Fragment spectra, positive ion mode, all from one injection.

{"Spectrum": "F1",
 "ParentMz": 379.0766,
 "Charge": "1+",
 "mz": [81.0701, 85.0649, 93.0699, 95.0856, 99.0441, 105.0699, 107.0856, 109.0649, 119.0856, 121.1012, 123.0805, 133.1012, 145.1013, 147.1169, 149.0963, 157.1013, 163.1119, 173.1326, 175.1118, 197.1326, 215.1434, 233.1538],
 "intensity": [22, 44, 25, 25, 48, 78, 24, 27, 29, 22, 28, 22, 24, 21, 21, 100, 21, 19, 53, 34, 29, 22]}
By mass alone: 173.1326 C13H17+, 163.1119 C11H15O+, 157.1013 C12H13+, 149.0963 C10H13O+, 147.1169 C11H15+, 145.1013 C11H13+, 119.0856 C9H11+, 109.0649 C7H9O+, 107.0856 C8H11+, 105.0699 C8H9+, 99.0441 C5H7O2+, 95.0856 C7H11+, 93.0699 C7H9+, 85.0649 C5H9O+, 81.0701 C6H9+. Formula candidates: C19H20ClO4S+ (score 0.09, explains 96%). Observed at 10.0 min.

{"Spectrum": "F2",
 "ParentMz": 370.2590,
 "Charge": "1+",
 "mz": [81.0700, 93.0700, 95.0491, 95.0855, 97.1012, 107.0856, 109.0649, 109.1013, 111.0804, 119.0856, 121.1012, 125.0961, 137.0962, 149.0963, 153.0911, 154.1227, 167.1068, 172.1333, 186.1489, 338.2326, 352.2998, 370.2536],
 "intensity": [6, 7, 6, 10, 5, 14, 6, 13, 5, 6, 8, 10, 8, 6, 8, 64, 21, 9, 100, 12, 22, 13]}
C20H36NO5+; most likely C20H35NO5 as [M+H]+. No structure assigned. Confidence 0.90. Observed at 9.9 min.
Fragment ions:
  338.2326: C19H32NO4+ (loss of CH4O)
  186.1489: C10H20NO2+ (loss of C10H16O3)
  172.1333: C9H18NO2+ (loss of C11H18O3)
  167.1068: C10H15O2+
  154.1227: C9H16NO+
  153.0911: C9H13O2+
  149.0963: C10H13O+
  137.0962: C9H13O+
  125.0961: C8H13O+
  119.0856: C9H11+
  111.0804: C7H11O+
  109.1013: C8H13+
  109.0649: C7H9O+
  107.0856: C8H11+
  97.1012: C7H13+
  95.0855: C7H11+
  95.0491: C6H7O+
  93.0700: C7H9+
  81.0700: C6H9+

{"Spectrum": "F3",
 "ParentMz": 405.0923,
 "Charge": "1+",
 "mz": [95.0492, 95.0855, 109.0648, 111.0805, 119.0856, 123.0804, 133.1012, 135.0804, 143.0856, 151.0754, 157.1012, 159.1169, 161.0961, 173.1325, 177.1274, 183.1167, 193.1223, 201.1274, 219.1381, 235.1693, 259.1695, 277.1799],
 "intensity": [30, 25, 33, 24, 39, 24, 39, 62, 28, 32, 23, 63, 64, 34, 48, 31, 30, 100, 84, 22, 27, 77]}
By mass alone: 173.1325 C13H17+, 159.1169 C12H15+, 157.1012 C12H13+, 151.0754 C9H11O2+, 143.0856 C11H11+, 135.0804 C9H11O+, 119.0856 C9H11+, 111.0805 C7H11O+, 109.0648 C7H9O+, 95.0855 C7H11+, 95.0492 C6H7O+. Observed at 10.0 min.

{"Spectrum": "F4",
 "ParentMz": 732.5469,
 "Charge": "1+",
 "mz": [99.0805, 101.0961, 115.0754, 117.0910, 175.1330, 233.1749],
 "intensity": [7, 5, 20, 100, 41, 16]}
Likely PPG (12), CC(O)COC(C)COC(C)COC(C)COC(C)COC(C)COC(C)COC(C)COC(C)COC(C)COC(C)COC(C)CO (C36H74O13, [M+NH4]+). Class: Organooxygen compounds. Confidence 0.89. Observed at 9.9 min.
Structure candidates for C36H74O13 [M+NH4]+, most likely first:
  PPG (12), CC(O)COC(C)COC(C)COC(C)COC(C)COC(C)COC(C)COC(C)COC(C)COC(C)COC(C)COC(C)CO, p=0.89
  not listed, p=0.11
Fragment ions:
  233.1749: C12H25O4+
  175.1330: C9H19O3+
  117.0910: C6H13O2+
  115.0754: C6H11O2+
  101.0961: C6H13O+
  99.0805: C6H11O+

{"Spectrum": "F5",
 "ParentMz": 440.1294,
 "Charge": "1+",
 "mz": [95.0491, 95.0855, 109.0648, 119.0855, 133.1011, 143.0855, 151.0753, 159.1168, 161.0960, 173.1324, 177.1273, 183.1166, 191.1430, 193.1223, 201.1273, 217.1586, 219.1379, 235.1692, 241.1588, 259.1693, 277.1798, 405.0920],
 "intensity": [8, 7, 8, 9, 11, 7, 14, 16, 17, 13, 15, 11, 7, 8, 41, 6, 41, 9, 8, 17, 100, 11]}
Losses from the precursor: H2O + NH3 to 405.0920. By mass alone: 173.1324 C13H17+, 159.1168 C12H15+, 151.0753 C9H11O2+, 143.0855 C11H11+, 119.0855 C9H11+, 109.0648 C7H9O+, 95.0855 C7H11+, 95.0491 C6H7O+. Formula candidates: C14H28NNaO11P+ (score 0.21, explains 100%). Observed at 10.0 min.

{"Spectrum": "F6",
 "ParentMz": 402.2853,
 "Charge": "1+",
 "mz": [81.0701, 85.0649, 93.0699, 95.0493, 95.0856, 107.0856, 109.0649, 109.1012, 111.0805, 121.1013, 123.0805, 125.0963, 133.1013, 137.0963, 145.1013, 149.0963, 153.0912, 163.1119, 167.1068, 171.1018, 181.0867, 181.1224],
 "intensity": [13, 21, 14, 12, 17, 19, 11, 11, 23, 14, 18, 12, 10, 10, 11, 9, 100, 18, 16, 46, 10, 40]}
C21H40NO6+; most likely C21H36O6 as [M+NH4]+. No structure assigned. Confidence 0.87. Observed at 9.9 min.
Fragment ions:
  181.1224: C11H17O2+
  181.0867: C10H13O3+
  171.1018: C9H15O3+
  167.1068: C10H15O2+
  163.1119: C11H15O+
  153.0912: C9H13O2+
  149.0963: C10H13O+
  145.1013: C11H13+
  137.0963: C9H13O+
  125.0963: C8H13O+
  111.0805: C7H11O+
  109.1012: C8H13+
  109.0649: C7H9O+
  107.0856: C8H11+
  95.0856: C7H11+
  95.0493: C6H7O+
  93.0699: C7H9+
  85.0649: C5H9O+
  81.0701: C6H9+

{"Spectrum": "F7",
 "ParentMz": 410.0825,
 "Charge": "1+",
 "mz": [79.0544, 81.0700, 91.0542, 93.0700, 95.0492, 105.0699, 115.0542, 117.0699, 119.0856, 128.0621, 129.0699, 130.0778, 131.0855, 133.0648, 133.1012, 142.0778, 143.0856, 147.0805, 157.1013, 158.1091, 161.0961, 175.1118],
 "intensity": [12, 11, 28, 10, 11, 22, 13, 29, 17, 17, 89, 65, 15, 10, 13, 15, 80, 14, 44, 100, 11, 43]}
By mass alone: 157.1013 C12H13+, 143.0856 C11H11+, 131.0855 C10H11+, 129.0699 C10H9+, 119.0856 C9H11+, 117.0699 C9H9+, 115.0542 C9H7+, 105.0699 C8H9+, 95.0492 C6H7O+, 93.0700 C7H9+, 91.0542 C7H7+, 81.0700 C6H9+, 79.0544 C6H7+. Formula candidates: C22H18Cl2N3O+ (score 0.43, explains 100%); C19H21ClNO5S+ (score 0.13, explains 100%); C16H16N3O10+ (score 0.10, explains 100%). Observed at 9.8 min.

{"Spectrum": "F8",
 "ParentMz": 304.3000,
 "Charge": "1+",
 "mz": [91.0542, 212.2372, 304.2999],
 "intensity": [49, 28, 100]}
[M]+ of C21H38N: Benzododecinium, CCCCCCCCCCCC[N+](C)(C)Cc1ccccc1, or an isomer much like it. Confidence 0.97. Observed at 9.8 min.
Structure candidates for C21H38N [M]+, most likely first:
  Benzododecinium, CCCCCCCCCCCC[N+](C)(C)Cc1ccccc1, p=0.97
  not listed, p=0.03
Fragment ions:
  304.2999: C21H38N+ precursor
  212.2372: C14H30N+ (loss of C7H8)
  91.0542: C7H7+

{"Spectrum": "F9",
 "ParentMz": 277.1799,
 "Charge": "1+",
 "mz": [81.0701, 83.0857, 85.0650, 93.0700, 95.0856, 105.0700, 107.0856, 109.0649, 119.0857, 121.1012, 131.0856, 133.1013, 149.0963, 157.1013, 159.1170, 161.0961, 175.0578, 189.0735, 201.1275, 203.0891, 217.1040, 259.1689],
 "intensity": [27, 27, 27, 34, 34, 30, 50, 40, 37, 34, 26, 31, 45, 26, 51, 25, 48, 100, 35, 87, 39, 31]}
Tentative composition C17H25O3+. Confidence 0.82. Observed at 10.0 min.
Fragment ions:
  259.1689: C17H23O2+ (loss of H2O)
  201.1275: C14H17O+ (loss of C3H8O2)
  161.0961: C11H13O+ (loss of C6H12O2)
  159.1170: C12H15+ (loss of C5H10O3)
  157.1013: C12H13+ (loss of C5H12O3)
  149.0963: C10H13O+ (loss of C7H12O2)
  131.0856: C10H11+ (loss of C7H14O3)
  119.0857: C9H11+ (loss of C8H14O3)
  109.0649: C7H9O+ (loss of C10H16O2)
  107.0856: C8H11+ (loss of C9H14O3)
  105.0700: C8H9+ (loss of C9H16O3)
  95.0856: C7H11+ (loss of C10H14O3)
  93.0700: C7H9+ (loss of C10H16O3)
  85.0650: C5H9O+ (loss of C12H16O2)
  83.0857: C6H11+ (loss of C11H14O3)
  81.0701: C6H9+ (loss of C11H16O3)

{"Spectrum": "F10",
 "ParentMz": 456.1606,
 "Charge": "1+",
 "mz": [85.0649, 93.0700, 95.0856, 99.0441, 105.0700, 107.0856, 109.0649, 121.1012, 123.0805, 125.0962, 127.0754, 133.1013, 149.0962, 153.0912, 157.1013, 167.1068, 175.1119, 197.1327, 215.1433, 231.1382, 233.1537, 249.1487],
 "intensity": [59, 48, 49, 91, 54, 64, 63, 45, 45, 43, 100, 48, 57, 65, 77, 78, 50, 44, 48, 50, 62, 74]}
By mass alone: 167.1068 C10H15O2+, 157.1013 C12H13+, 153.0912 C9H13O2+, 149.0962 C10H13O+, 127.0754 C7H11O2+, 125.0962 C8H13O+, 109.0649 C7H9O+, 107.0856 C8H11+, 105.0700 C8H9+, 99.0441 C5H7O2+, 95.0856 C7H11+, 93.0700 C7H9+, 85.0649 C5H9O+. Formula candidates: C28H23FNO4+ (score 0.17, explains 100%); C31H22NO3+ (score 0.15, explains 100%). Observed at 9.9 min.

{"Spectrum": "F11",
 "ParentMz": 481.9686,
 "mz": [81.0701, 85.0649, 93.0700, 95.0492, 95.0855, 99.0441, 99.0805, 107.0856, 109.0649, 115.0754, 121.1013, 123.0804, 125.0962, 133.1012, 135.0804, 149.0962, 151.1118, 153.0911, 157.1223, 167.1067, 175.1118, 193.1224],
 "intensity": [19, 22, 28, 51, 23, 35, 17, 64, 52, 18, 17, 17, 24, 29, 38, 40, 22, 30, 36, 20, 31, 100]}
By mass alone: 167.1067 C10H15O2+, 157.1223 C9H17O2+, 153.0911 C9H13O2+, 151.1118 C10H15O+, 149.0962 C10H13O+, 135.0804 C9H11O+, 125.0962 C8H13O+, 115.0754 C6H11O2+, 109.0649 C7H9O+, 107.0856 C8H11+, 99.0805 C6H11O+, 99.0441 C5H7O2+, 95.0855 C7H11+, 95.0492 C6H7O+, 93.0700 C7H9+, 85.0649 C5H9O+, 81.0701 C6H9+. Observed at 9.8 min.

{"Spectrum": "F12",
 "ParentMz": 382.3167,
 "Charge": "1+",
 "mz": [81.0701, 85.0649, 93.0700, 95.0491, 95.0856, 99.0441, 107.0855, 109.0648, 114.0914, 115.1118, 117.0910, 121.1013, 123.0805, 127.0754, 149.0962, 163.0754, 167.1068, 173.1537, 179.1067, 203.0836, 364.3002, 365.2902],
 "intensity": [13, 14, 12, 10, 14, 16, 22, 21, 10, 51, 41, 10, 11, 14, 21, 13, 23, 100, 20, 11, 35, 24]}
Losses from the precursor: NH3 to 365.2902. By mass alone: 173.1537 C10H21O2+, 167.1068 C10H15O2+, 149.0962 C10H13O+, 127.0754 C7H11O2+, 117.0910 C6H13O2+, 115.1118 C7H15O+, 114.0914 C6H12NO+, 109.0648 C7H9O+, 107.0855 C8H11+, 99.0441 C5H7O2+, 95.0856 C7H11+, 95.0491 C6H7O+, 93.0700 C7H9+, 85.0649 C5H9O+, 81.0701 C6H9+. Observed at 9.8 min.

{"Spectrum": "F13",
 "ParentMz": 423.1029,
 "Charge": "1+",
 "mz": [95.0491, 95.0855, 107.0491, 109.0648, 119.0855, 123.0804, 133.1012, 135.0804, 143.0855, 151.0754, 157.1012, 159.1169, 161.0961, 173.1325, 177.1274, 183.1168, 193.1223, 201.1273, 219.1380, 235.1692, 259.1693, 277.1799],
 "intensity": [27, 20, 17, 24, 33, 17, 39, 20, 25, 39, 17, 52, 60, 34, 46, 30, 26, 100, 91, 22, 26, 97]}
By mass alone: 173.1325 C13H17+, 159.1169 C12H15+, 157.1012 C12H13+, 151.0754 C9H11O2+, 143.0855 C11H11+, 135.0804 C9H11O+, 119.0855 C9H11+, 109.0648 C7H9O+, 107.0491 C7H7O+, 95.0855 C7H11+, 95.0491 C6H7O+. Observed at 10.0 min.

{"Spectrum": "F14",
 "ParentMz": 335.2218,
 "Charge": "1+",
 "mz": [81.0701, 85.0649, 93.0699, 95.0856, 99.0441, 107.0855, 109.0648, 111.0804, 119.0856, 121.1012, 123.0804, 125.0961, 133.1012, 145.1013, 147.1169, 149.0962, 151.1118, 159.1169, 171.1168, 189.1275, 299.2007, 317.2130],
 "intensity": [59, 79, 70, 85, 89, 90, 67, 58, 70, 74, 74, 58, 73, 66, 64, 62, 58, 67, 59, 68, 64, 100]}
The ion is C20H31O4+. Confidence 1.00. Observed at 9.8 min.
Fragment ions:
  299.2007: C20H27O2+ (loss of 2 H2O)
  189.1275: C13H17O+ (loss of C7H14O3)
  171.1168: C13H15+ (loss of C7H16O4)
  159.1169: C12H15+ (loss of C8H16O4)
  151.1118: C10H15O+ (loss of C10H16O3)
  149.0962: C10H13O+ (loss of C10H18O3)
  147.1169: C11H15+ (loss of C9H16O4)
  145.1013: C11H13+ (loss of C9H18O4)
  125.0961: C8H13O+
  119.0856: C9H11+
  111.0804: C7H11O+
  109.0648: C7H9O+
  107.0855: C8H11+
  99.0441: C5H7O2+
  95.0856: C7H11+
  93.0699: C7H9+
  85.0649: C5H9O+
  81.0701: C6H9+

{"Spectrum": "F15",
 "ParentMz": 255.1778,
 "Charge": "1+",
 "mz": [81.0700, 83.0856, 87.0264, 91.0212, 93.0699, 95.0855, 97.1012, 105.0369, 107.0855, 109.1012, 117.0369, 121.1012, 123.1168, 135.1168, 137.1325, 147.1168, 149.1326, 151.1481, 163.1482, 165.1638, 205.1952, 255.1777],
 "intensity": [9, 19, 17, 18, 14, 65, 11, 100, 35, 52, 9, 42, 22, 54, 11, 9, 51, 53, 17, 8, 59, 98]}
Tentative composition C15H27OS+. Confidence 0.76. Observed at 9.9 min.
Fragment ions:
  255.1777: C15H27OS+ precursor
  205.1952: C15H25+ (loss of H2OS)
  165.1638: C12H21+ (loss of C3H6OS)
  163.1482: C12H19+ (loss of C3H8OS)
  151.1481: C11H19+ (loss of C4H8OS)
  149.1326: C11H17+ (loss of C4H10OS)
  147.1168: C11H15+ (loss of C4H12OS)
  137.1325: C10H17+ (loss of C5H10OS)
  135.1168: C10H15+ (loss of C5H12OS)
  123.1168: C9H15+ (loss of C6H12OS)
  117.0369: C5H9OS+ (loss of C10H18)
  109.1012: C8H13+ (loss of C7H14OS)
  107.0855: C8H11+ (loss of C7H16OS)
  105.0369: C4H9OS+ (loss of C11H18)
  97.1012: C7H13+ (loss of C8H14OS)
  95.0855: C7H11+ (loss of C8H16OS)
  93.0699: C7H9+ (loss of C8H18OS)
  91.0212: C3H7OS+ (loss of C12H20)
  87.0264: C4H7S+ (loss of C11H20O)
  83.0856: C6H11+ (loss of C9H16OS)
  81.0700: C6H9+ (loss of C9H18OS)

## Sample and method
Source given for the study: environmental samples
Mass spectrometer: Q Exactive
Study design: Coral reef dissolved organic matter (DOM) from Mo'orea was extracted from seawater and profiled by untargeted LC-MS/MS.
Setting: coral reef, Mo'orea
Method: Q Exactive LC-MS/MS, PPL extract
Material: seawater DOM (PPL extract)
Data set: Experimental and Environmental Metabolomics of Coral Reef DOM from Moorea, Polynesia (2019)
